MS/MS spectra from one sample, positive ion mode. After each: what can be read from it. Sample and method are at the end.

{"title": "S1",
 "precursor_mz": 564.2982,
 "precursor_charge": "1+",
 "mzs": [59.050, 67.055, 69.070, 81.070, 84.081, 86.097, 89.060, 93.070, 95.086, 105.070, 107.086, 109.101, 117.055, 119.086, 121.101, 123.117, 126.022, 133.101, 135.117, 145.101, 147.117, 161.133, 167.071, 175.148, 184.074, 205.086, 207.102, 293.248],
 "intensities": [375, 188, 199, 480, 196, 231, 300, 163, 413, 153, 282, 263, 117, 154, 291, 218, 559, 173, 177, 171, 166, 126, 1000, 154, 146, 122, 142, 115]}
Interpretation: By mass alone: 167.071 C9H11O3+, 161.133 C12H17+, 147.117 C11H15+, 145.101 C11H13+, 135.117 C10H15+, 133.101 C10H13+, 123.117 C9H15+, 119.086 C9H11+, 117.055 C5H9O3+, 109.101 C8H13+, 107.086 C8H11+, 105.070 C8H9+, 95.086 C7H11+, 93.070 C7H9+, 89.060 C4H9O2+, 86.097 C5H12N+, 84.081 C5H10N+, 81.070 C6H9+, 69.070 C5H9+, 67.055 C5H7+, 59.050 C3H7O+. Formula candidates: C30H46NO7S+ 0.19. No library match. Retention 4.7 min.

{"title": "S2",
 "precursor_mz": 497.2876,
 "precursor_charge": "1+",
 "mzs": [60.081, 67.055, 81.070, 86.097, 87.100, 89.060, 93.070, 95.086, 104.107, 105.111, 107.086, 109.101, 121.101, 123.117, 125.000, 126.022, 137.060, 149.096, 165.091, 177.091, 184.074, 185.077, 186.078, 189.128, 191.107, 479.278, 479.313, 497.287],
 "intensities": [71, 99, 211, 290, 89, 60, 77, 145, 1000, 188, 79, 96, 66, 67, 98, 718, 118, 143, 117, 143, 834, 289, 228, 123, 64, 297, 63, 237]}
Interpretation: Losses from the precursor: H2O to 479.278. By mass alone: 149.096 C10H13O+, 137.060 C8H9O2+, 123.117 C9H15+, 109.101 C8H13+, 107.086 C8H11+, 104.107 C5H14NO+, 95.086 C7H11+, 93.070 C7H9+, 89.060 C4H9O2+, 86.097 C5H12N+, 81.070 C6H9+, 67.055 C5H7+, 60.081 C3H10N+. No confident formula. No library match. Retention 4.7 min.

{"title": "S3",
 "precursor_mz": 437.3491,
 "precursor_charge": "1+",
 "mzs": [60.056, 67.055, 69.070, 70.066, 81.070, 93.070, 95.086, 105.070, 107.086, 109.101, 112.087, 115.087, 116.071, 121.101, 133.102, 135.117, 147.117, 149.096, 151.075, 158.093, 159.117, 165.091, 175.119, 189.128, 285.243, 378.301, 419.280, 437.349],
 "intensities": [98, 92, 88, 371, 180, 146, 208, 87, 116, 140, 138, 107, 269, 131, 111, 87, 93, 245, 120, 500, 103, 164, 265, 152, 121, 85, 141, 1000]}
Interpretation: Tentatively the lipid FA 18:2 amide of arginine (C24H44N4O3, [M+H]+). Estimated probability 0.55. Retention 4.8 min.
Fragment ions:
  67.055 C5H7+
  69.070 C5H9+
  70.066 C4H8N+
  81.070 C6H9+
  93.070 C7H9+
  95.086 C7H11+
  105.070 C8H9+
  107.086 C8H11+
  109.101 C8H13+
  112.087 C5H10N3+
  115.087 C5H11N2O+
  116.071 C5H10NO2+
  133.102 C10H13+
  135.117 C10H15+
  147.117 C11H15+
  149.096 C10H13O+
  151.075 C9H11O2+
  158.093 C6H12N3O2+
  159.117 C12H15+
  165.091 C10H13O2+
  175.119 C6H15N4O2+
  189.128 C13H17O+
  285.243 C17H33O3+ loss of C7H12N4
  378.301 C23H40NO3+ loss of CH5N3
  437.349 precursor

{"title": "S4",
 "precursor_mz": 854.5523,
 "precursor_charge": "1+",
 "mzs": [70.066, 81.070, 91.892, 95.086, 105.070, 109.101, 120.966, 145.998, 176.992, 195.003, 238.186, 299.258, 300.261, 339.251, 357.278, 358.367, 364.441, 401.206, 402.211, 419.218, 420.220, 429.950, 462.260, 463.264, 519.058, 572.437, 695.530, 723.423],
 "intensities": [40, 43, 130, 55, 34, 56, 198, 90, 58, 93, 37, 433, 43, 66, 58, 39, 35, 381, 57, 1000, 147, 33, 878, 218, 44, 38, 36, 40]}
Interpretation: By mass alone: 109.101 C8H13+, 95.086 C7H11+. No confident formula. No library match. Retention 4.8 min.

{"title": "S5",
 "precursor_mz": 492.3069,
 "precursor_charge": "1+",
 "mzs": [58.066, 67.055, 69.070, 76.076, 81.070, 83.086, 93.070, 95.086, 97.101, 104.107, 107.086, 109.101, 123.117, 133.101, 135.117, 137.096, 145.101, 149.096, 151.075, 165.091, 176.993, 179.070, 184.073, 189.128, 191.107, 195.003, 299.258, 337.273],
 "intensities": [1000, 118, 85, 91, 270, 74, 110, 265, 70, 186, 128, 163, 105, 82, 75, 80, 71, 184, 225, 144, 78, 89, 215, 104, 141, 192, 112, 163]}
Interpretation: By mass alone: 165.091 C10H13O2+, 149.096 C10H13O+, 145.101 C11H13+, 137.096 C9H13O+, 135.117 C10H15+, 133.101 C10H13+, 123.117 C9H15+, 109.101 C8H13+, 107.086 C8H11+, 104.107 C5H14NO+, 97.101 C7H13+, 95.086 C7H11+, 93.070 C7H9+, 83.086 C6H11+, 81.070 C6H9+, 76.076 C3H10NO+, 69.070 C5H9+, 67.055 C5H7+, 58.066 C3H8N+. Formula candidates: C26H42N3O6+ 0.41. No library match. Retention 5.0 min.

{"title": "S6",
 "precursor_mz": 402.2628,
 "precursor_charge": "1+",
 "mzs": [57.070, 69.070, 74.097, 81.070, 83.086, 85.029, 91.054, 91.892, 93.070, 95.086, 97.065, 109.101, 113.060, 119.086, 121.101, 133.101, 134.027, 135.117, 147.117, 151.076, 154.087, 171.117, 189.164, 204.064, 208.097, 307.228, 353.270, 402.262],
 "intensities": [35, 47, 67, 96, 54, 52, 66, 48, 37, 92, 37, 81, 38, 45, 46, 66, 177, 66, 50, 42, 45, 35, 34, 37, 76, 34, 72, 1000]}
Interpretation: Ion formula probably C22H37NNaO4+. This ion alone may not settle the call. Estimated probability 0.71. Retention 5.2 min.
Fragment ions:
  57.070 C4H9+
  69.070 C5H9+
  74.097 C4H12N+
  81.070 C6H9+
  83.086 C6H11+
  85.029 C4H5O2+
  91.054 C7H7+
  93.070 C7H9+
  95.086 C7H11+
  97.065 C6H9O+
  109.101 C8H13+
  113.060 C6H9O2+
  119.086 C9H11+
  133.101 C10H13+
  135.117 C10H15+
  147.117 C11H15+
  151.076 C9H11O2+
  154.087 C8H12NO2+
  171.117 C13H15+
  189.164 C14H21+
  204.064 C9H11NNaO3+ loss of C13H26O
  208.097 C11H14NO3+ loss of C11H23NaO
  307.228 C19H31O3+ loss of C3H6NNaO
  402.262 precursor

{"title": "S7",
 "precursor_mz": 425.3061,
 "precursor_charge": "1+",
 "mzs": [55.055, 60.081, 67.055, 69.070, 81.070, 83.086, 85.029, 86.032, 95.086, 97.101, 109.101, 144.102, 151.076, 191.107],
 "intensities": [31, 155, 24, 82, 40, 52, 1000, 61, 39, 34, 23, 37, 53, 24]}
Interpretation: By mass alone: 151.076 C9H11O2+, 85.029 C4H5O2+, 83.086 C6H11+, 69.070 C5H9+, 60.081 C3H10N+. No confident formula. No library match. Retention 5.2 min.

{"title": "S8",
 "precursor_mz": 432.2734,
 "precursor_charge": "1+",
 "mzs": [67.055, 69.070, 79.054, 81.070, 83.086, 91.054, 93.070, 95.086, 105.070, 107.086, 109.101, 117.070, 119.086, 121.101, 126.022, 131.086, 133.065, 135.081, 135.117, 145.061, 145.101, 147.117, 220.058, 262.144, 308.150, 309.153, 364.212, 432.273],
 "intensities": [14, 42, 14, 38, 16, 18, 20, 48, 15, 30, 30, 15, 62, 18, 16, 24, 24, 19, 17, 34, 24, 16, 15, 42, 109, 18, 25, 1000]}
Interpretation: Ion formula probably C23H39NNaO5+. This ion alone may not settle the call. Estimated probability 0.82. Retention 5.3 min.
Fragment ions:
  67.055 C5H7+
  69.070 C5H9+
  79.054 C6H7+
  81.070 C6H9+
  83.086 C6H11+
  91.054 C7H7+
  93.070 C7H9+
  95.086 C7H11+
  105.070 C8H9+
  107.086 C8H11+
  109.101 C8H13+
  117.070 C9H9+
  119.086 C9H11+
  131.086 C10H11+
  133.065 C9H9O+
  135.081 C9H11O+
  135.117 C10H15+
  145.101 C11H13+
  147.117 C11H15+
  220.058 C9H11NNaO4+
  262.144 C15H20NO3+ loss of C8H19NaO2
  432.273 precursor

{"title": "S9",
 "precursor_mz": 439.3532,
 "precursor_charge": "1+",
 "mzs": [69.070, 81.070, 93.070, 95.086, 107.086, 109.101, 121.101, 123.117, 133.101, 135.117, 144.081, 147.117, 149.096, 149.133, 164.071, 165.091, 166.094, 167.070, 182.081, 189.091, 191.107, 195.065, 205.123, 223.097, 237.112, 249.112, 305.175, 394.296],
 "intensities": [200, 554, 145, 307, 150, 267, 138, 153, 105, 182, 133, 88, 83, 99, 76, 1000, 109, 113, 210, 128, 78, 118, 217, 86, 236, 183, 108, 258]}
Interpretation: Ion formula probably C25H47N2O4+. This scan alone may not settle the call. Estimated probability 0.70. Retention 5.4 min.
Fragment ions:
  69.070 C5H9+
  81.070 C6H9+
  93.070 C7H9+
  95.086 C7H11+
  107.086 C8H11+
  109.101 C8H13+
  123.117 C9H15+
  133.101 C10H13+
  135.117 C10H15+
  144.081 C10H10N+
  147.117 C11H15+
  149.096 C10H13O+
  149.133 C11H17+
  164.071 C9H10NO2+
  165.091 C10H13O2+
  167.070 C9H11O3+
  182.081 C9H12NO3+
  189.091 C12H13O2+
  191.107 C12H15O2+
  195.065 C10H11O4+
  205.123 C13H17O2+
  223.097 C12H15O4+
  237.112 C13H17O4+
  394.296 C23H40NO4+ loss of C2H7N

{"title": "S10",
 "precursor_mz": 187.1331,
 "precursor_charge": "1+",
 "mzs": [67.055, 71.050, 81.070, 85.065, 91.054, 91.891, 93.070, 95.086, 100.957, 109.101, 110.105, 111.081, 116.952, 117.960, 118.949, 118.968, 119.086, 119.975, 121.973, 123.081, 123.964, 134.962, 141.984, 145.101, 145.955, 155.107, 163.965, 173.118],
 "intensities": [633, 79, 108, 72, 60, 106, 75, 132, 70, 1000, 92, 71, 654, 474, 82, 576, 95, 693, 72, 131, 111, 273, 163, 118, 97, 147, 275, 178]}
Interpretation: C10H19O3+; most likely C10H18O3 as [M+H]+. No structure assigned. Much of the strong signal is not assigned to this ion. Retention 5.5 min.

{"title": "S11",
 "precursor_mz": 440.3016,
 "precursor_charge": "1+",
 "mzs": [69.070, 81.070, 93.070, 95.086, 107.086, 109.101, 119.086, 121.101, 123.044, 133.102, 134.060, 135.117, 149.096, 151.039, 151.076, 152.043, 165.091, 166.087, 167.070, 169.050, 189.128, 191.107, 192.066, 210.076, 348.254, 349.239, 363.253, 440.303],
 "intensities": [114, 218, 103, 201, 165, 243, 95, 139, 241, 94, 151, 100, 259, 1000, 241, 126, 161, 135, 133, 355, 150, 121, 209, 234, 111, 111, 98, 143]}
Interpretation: Ion formula probably C24H42NO6+. Estimated probability 0.67. Retention 5.6 min.
Fragment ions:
  69.070 C5H9+
  81.070 C6H9+
  93.070 C7H9+
  95.086 C7H11+
  107.086 C8H11+
  109.101 C8H13+
  119.086 C9H11+
  123.044 C7H7O2+
  133.102 C10H13+
  134.060 C8H8NO+
  135.117 C10H15+
  149.096 C10H13O+
  151.039 C8H7O3+
  151.076 C9H11O2+
  165.091 C10H13O2+
  166.087 C9H12NO2+
  167.070 C9H11O3+
  169.050 C8H9O4+
  189.128 C13H17O+
  191.107 C12H15O2+
  192.066 C10H10NO3+
  210.076 C10H12NO4+
  348.254 C21H34NO3+ loss of C3H8O3
  349.239 C21H33O4+ loss of C3H9NO2
  363.253 C22H35O4+ loss of C2H7NO2
  440.303 precursor

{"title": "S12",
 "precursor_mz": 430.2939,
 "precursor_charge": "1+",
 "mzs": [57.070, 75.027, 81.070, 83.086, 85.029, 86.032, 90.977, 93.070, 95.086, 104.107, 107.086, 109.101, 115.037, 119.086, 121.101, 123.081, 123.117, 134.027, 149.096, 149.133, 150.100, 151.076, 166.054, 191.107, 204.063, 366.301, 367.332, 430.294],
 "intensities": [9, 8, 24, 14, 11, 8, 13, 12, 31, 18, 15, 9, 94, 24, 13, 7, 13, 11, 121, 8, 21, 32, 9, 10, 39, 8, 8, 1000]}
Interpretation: Ion formula probably C24H41NNaO4+. This ion alone may not settle the call. Estimated probability 0.88. Retention 5.6 min.
Fragment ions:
  57.070 C4H9+
  81.070 C6H9+
  83.086 C6H11+
  85.029 C4H5O2+
  93.070 C7H9+
  95.086 C7H11+
  104.107 C5H14NO+
  107.086 C8H11+
  109.101 C8H13+
  115.037 C3H8NaO3+
  119.086 C9H11+
  123.081 C8H11O+
  123.117 C9H15+
  149.096 C10H13O+
  149.133 C11H17+
  151.076 C9H11O2+
  191.107 C12H15O2+
  204.063 C9H11NNaO3+
  366.301 C22H40NO3+ loss of C2HNaO
  430.294 precursor

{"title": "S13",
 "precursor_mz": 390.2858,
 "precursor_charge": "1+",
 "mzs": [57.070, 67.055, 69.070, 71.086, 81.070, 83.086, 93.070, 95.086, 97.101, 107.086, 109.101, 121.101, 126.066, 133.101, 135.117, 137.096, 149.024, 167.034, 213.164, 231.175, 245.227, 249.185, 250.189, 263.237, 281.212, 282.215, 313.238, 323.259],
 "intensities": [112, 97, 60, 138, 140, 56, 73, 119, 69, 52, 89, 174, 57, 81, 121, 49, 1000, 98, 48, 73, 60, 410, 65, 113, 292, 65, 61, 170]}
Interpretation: Ion formula probably C20H40NO6+. This ion alone may not settle the call. Estimated probability 0.70. Retention 5.8 min.
Fragment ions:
  57.070 C4H9+
  67.055 C5H7+
  69.070 C5H9+
  71.086 C5H11+
  81.070 C6H9+
  83.086 C6H11+
  93.070 C7H9+
  95.086 C7H11+
  97.101 C7H13+
  107.086 C8H11+
  109.101 C8H13+
  133.101 C10H13+
  135.117 C10H15+
  137.096 C9H13O+
  149.024 C8H5O3+
  167.034 C8H7O4+
  213.164 C16H21+ loss of C4H19NO6
  245.227 C18H29+ loss of C2H11NO6
  263.237 C18H31O+ loss of C2H9NO5
  281.212 C17H29O3+ loss of C3H11NO3
  313.238 C18H33O4+ loss of C2H7NO2

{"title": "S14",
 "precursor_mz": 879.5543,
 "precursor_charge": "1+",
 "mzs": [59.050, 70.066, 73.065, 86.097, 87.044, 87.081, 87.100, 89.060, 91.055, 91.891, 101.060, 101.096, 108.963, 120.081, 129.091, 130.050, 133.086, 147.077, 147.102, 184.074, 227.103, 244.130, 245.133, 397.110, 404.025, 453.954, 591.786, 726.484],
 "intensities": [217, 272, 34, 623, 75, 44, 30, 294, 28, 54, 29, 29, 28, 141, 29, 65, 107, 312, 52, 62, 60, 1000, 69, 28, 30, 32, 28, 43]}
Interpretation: By mass alone: 147.102 C7H15O3+, 147.077 C5H11N2O3+, 133.086 C6H13O3+, 130.050 C5H8NO3+, 120.081 C8H10N+, 89.060 C4H9O2+, 87.044 C4H7O2+, 86.097 C5H12N+, 70.066 C4H8N+, 59.050 C3H7O+. No confident formula. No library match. Retention 6.2 min.

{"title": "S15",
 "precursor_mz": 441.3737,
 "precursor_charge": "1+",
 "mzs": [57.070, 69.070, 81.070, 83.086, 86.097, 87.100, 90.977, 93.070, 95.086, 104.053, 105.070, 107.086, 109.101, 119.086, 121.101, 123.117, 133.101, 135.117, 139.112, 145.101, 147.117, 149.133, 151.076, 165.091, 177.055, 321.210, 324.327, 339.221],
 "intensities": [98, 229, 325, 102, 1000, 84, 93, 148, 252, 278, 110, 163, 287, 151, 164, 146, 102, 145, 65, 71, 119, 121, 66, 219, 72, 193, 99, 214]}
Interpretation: By mass alone: 165.091 C10H13O2+, 151.076 C9H11O2+, 149.133 C11H17+, 147.117 C11H15+, 145.101 C11H13+, 139.112 C9H15O+, 135.117 C10H15+, 133.101 C10H13+, 123.117 C9H15+, 119.086 C9H11+, 109.101 C8H13+, 107.086 C8H11+, 105.070 C8H9+, 95.086 C7H11+, 93.070 C7H9+, 86.097 C5H12N+, 83.086 C6H11+, 81.070 C6H9+, 69.070 C5H9+. No confident formula. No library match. Retention 6.4 min.

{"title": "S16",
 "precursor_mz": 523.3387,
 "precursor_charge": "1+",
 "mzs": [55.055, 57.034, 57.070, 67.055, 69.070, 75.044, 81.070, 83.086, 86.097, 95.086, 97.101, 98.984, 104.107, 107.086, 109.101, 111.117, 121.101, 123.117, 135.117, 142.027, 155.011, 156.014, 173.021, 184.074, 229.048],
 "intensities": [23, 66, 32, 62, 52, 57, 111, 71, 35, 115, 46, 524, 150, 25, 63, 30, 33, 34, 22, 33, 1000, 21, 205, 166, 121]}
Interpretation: Ion formula probably C26H52O8P+. Estimated probability 0.74. Retention 6.4 min.
Fragment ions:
  57.034 C3H5O+
  67.055 C5H7+
  69.070 C5H9+
  75.044 C3H7O2+
  81.070 C6H9+
  83.086 C6H11+
  95.086 C7H11+
  97.101 C7H13+
  98.984 H4O4P+
  109.101 C8H13+
  155.011 C3H8O5P+
  173.021 C3H10O6P+
  184.074 C9H12O4+•
  229.048 C6H14O7P+

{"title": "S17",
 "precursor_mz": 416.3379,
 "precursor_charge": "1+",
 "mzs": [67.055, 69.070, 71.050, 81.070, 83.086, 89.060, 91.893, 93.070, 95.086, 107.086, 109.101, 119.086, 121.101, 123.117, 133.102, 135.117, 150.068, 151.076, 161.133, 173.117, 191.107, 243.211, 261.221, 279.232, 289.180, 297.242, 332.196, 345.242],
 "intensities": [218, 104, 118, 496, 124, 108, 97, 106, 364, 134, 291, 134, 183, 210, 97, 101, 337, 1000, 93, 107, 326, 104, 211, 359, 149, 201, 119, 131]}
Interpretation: Formula candidates: C23H46NO5+ 0.65. If C23H46NO5+: main product ions: 297.242 C18H33O3+, 191.107 C12H15O2+, 173.117 C9H17O3+, 161.133 C12H17+, 151.076 C9H11O2+, 135.117 C10H15+, 133.102 C10H13+, 123.117 C9H15+, 119.086 C9H11+, 109.101 C8H13+, 107.086 C8H11+, 95.086 C7H11+, 93.070 C7H9+, 83.086 C6H11+, 81.070 C6H9+, 71.050 C4H7O+, 69.070 C5H9+, 67.055 C5H7+. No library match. Retention 6.6 min.

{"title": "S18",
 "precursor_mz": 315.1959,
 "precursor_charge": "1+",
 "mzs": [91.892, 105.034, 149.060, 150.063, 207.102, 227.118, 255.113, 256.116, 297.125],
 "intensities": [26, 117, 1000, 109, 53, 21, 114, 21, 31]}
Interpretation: Ion formula probably C20H27O3+. Possibly formed in the source. Estimated probability 0.77. Retention 7.2 min.
Fragment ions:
  105.034 C7H5O+
  149.060 C9H9O2+ loss of C11H18O
  207.102 C12H15O3+ loss of C8H12

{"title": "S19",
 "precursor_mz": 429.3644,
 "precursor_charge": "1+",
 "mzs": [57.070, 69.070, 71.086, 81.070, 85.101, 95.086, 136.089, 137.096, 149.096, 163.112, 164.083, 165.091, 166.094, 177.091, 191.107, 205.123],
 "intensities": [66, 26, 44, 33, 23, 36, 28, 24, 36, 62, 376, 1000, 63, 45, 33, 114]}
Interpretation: By mass alone: 165.091 C10H13O2+, 163.112 C11H15O+, 57.070 C4H9+. No confident formula. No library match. Retention 7.3 min.

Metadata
Species: Mus musculus
MS platform: Q Exactive
Preparation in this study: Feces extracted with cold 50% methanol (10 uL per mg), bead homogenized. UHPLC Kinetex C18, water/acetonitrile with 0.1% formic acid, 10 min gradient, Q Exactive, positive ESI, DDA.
Method: C18 positive mode DDA Q Exactive
Material: feces
Data set: Maternal Infant Mouse Antibiotics
Repository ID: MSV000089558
